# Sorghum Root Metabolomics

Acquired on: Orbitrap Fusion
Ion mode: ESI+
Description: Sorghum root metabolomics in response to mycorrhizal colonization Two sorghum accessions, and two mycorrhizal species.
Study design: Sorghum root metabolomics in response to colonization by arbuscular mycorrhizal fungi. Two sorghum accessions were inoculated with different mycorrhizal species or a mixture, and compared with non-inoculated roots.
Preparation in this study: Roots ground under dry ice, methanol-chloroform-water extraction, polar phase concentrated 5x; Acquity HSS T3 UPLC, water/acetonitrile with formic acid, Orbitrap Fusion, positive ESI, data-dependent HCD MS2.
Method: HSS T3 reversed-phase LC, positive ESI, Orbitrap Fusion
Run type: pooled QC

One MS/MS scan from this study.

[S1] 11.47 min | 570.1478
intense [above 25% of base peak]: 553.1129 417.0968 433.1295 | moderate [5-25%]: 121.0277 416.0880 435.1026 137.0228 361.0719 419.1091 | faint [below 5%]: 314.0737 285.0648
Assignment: Ion formula probably C32H25O10+. What was isolated is the M+1 isotope of that ion.
